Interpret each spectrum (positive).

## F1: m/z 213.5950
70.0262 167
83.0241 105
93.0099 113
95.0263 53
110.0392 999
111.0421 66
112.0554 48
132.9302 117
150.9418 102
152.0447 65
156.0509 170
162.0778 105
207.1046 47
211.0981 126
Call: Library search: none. Formula: undetermined. Retention 9.7 min.

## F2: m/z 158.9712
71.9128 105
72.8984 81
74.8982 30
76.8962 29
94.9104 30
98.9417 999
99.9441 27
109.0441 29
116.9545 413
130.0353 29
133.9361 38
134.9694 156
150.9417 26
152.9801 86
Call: Reads as inorganic or metal-containing ion. Estimated probability 0.80. Retention 9.7 min.

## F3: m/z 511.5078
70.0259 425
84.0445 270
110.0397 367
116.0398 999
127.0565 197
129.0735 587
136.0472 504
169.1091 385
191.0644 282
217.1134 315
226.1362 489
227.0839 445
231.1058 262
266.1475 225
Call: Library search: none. Formula: undetermined. Fragments with one fitting formula: 84.0445 C4H6NO+. Retention 9.7 min.

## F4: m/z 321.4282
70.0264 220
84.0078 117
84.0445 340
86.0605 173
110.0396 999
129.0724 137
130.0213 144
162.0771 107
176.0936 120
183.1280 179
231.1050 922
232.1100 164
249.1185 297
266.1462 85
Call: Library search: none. Formula: undetermined. Fragments with one fitting formula: 86.0605 C4H8NO+, 84.0445 C4H6NO+, 84.0078 C3H2NO2+. Retention 9.9 min.

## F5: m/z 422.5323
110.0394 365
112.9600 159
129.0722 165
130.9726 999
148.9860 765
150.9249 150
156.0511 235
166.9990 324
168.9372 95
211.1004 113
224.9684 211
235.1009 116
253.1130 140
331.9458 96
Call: Reads as inorganic or metal-containing ion. A better scan would help confirm this. Estimated probability 0.78. Retention 9.9 min.

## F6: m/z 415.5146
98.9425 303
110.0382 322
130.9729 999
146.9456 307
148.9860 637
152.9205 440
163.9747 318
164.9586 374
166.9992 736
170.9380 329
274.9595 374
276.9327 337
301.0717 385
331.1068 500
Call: Reads as inorganic or metal-containing ion. Estimated probability 0.80. Retention 10.0 min.

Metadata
Organism: Paenibacillus
Mass spectrometer: impact HD
Time: 48 h
Material: bacterial culture extract
Medium: BHI
Project: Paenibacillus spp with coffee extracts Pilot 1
Keywords: Paenibacillus, Coffee
Repository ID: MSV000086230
